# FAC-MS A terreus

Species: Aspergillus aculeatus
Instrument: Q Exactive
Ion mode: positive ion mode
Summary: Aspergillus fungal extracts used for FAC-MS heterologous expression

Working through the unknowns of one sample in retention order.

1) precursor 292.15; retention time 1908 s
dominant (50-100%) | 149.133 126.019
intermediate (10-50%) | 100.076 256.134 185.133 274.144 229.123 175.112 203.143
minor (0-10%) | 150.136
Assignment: Fragments with one fitting formula: 149.133 C11H17+, 100.076 C5H10NO+. No formula scored well. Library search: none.

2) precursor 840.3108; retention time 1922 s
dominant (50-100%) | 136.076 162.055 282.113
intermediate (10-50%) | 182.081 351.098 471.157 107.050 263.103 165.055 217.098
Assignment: Fragments with one fitting formula: 107.050 C7H7O+. No formula scored well. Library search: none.

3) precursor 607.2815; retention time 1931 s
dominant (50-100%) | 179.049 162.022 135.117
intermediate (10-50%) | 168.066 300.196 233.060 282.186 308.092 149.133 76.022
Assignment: Fragments with one fitting formula: 149.133 C11H17+. No formula scored well. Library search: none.

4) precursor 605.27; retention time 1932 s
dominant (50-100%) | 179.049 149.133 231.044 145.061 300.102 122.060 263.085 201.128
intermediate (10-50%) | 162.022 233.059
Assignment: Fragments with one fitting formula: 149.133 C11H17+, 145.061 C5H9N2O3+, 122.060 C7H8NO+. No formula scored well. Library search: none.

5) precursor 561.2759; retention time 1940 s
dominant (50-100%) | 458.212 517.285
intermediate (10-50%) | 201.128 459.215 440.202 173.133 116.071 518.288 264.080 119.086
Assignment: Fragments with one fitting formula: 119.086 C9H11+, 116.071 C5H10NO2+. No formula scored well. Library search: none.

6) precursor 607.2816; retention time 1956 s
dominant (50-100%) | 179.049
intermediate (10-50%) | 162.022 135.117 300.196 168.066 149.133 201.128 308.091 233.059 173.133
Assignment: Fragments with one fitting formula: 149.133 C11H17+. No formula scored well. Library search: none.

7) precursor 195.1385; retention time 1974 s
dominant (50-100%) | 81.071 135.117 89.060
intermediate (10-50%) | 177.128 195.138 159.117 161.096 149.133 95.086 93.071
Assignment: Fragments with one fitting formula: 149.133 C11H17+, 95.086 C7H11+, 93.071 C7H9+, 89.060 C4H9O2+, 81.071 C6H9+. Possible markers: 89.060 (polyethylene glycol unit). No formula scored well. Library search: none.

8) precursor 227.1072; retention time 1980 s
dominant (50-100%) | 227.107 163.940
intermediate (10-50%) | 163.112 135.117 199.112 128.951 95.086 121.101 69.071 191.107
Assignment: Fragments with one fitting formula: 121.101 C9H13+, 95.086 C7H11+, 69.071 C5H9+. No formula scored well. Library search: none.

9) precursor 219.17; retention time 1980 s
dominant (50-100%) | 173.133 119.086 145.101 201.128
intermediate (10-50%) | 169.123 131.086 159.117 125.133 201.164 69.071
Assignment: Fragments with one fitting formula: 69.071 C5H9+. No formula scored well. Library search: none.

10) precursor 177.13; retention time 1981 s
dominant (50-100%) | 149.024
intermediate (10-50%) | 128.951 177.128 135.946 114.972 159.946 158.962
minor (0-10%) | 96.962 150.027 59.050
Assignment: Fragments with one fitting formula: 59.050 C3H7O+. No formula scored well. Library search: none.

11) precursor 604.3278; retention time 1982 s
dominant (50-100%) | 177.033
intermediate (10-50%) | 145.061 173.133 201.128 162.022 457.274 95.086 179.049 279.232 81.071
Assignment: Fragments with one fitting formula: 145.061 C5H9N2O3+, 95.086 C7H11+, 81.071 C6H9+. No formula scored well. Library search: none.

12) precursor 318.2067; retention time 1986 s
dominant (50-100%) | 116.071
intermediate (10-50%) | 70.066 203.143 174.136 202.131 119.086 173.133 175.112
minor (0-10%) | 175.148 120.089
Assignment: Fragments with one fitting formula: 119.086 C9H11+, 116.071 C5H10NO2+, 70.066 C4H8N+. Possible markers: 70.066 (proline immonium). No formula scored well. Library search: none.

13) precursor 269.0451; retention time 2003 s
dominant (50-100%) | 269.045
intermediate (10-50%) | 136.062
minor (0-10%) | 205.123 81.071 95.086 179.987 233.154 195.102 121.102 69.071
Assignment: No formula scored well. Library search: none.

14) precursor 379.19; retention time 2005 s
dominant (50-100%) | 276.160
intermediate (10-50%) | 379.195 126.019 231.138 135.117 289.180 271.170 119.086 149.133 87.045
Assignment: Fragments with one fitting formula: 149.133 C11H17+, 126.019 C5H4NO3+, 119.086 C9H11+, 87.045 C4H7O2+. No formula scored well. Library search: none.

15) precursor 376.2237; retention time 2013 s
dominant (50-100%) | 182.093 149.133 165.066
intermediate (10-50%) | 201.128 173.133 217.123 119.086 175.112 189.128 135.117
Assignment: Fragments with one fitting formula: 149.133 C11H17+, 119.086 C9H11+. No formula scored well. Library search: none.

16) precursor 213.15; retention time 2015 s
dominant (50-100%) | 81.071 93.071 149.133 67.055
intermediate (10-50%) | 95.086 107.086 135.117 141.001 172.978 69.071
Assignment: Fragments with one fitting formula: 149.133 C11H17+, 107.086 C8H11+, 95.086 C7H11+, 93.071 C7H9+, 81.071 C6H9+, 69.071 C5H9+, 67.055 C5H7+. No formula scored well. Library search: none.

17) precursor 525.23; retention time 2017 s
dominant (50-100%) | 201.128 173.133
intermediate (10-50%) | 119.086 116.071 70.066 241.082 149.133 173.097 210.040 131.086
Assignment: Fragments with one fitting formula: 149.133 C11H17+, 131.086 C10H11+, 119.086 C9H11+, 116.071 C5H10NO2+, 70.066 C4H8N+. Possible markers: 70.066 (proline immonium). No formula scored well. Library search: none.

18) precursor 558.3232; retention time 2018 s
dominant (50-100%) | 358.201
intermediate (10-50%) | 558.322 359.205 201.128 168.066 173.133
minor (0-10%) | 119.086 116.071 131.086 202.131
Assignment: Fragments with one fitting formula: 119.086 C9H11+. No formula scored well. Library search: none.

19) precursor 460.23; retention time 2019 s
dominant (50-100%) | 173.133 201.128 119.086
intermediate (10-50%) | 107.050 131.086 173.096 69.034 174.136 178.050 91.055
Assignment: Fragments with one fitting formula: 131.086 C10H11+, 119.086 C9H11+, 107.050 C7H7O+, 91.055 C7H7+, 69.034 C4H5O+. No formula scored well. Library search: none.

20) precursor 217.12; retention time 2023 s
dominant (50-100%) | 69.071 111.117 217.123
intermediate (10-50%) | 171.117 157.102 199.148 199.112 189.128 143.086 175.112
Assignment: Fragments with one fitting formula: 143.086 C11H11+, 111.117 C8H15+, 69.071 C5H9+. No formula scored well. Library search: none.

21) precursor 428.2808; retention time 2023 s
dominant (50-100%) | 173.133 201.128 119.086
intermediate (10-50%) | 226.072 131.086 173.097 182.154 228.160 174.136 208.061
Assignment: Fragments with one fitting formula: 131.086 C10H11+, 119.086 C9H11+. No formula scored well. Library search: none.

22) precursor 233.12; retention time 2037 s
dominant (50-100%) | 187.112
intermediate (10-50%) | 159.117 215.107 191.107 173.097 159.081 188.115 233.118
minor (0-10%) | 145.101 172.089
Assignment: No formula scored well. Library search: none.

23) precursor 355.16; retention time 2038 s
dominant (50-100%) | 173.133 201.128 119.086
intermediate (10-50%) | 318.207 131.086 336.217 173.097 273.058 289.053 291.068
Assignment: Fragments with one fitting formula: 131.086 C10H11+, 119.086 C9H11+. No formula scored well. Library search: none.

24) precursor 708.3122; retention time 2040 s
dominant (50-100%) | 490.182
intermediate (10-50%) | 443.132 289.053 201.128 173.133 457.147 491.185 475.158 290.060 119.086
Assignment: Fragments with one fitting formula: 119.086 C9H11+. No formula scored well. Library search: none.

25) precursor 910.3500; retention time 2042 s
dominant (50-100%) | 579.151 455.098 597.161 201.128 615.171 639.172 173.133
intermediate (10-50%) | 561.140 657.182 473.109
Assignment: No formula scored well. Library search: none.

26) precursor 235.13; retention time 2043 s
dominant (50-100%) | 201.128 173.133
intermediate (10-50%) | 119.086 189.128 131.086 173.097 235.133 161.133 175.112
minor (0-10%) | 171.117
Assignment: No formula scored well. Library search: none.

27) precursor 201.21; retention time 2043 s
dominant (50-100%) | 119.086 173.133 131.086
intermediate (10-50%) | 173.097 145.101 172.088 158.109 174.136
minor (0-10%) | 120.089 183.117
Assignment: No formula scored well. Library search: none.

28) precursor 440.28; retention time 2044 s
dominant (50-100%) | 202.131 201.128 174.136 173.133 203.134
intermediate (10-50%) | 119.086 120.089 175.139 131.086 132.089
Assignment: Fragments with one fitting formula: 131.086 C10H11+, 119.086 C9H11+. No formula scored well. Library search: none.

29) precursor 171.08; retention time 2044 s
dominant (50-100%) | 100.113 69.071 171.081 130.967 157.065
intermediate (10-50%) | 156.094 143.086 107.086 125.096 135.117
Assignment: Fragments with one fitting formula: 143.086 C11H11+, 107.086 C8H11+, 69.071 C5H9+. No formula scored well. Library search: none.

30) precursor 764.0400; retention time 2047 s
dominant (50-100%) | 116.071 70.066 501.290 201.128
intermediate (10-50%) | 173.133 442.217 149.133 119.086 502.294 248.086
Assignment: Fragments with one fitting formula: 149.133 C11H17+, 119.086 C9H11+, 116.071 C5H10NO2+, 70.066 C4H8N+. Possible markers: 70.066 (proline immonium). No formula scored well. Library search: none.

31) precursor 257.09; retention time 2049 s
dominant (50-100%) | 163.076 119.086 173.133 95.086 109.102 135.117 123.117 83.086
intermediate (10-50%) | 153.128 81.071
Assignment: Fragments with one fitting formula: 119.086 C9H11+, 109.102 C8H13+, 95.086 C7H11+, 83.086 C6H11+, 81.071 C6H9+. No formula scored well. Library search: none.

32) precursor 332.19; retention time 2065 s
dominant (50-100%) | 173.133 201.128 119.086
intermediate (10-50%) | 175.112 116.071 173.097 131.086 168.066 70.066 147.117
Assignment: Fragments with one fitting formula: 147.117 C11H15+, 131.086 C10H11+, 119.086 C9H11+, 116.071 C5H10NO2+, 70.066 C4H8N+. Possible markers: 70.066 (proline immonium). No formula scored well. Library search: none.

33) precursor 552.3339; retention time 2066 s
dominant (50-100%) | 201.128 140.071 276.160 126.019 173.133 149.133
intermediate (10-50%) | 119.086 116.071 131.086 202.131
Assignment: Fragments with one fitting formula: 149.133 C11H17+, 131.086 C10H11+, 126.019 C5H4NO3+, 119.086 C9H11+, 116.071 C5H10NO2+. No formula scored well. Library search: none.

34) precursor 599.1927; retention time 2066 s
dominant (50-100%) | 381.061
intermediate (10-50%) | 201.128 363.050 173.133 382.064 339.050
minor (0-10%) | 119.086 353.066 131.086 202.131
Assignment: Fragments with one fitting formula: 119.086 C9H11+. No formula scored well. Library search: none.
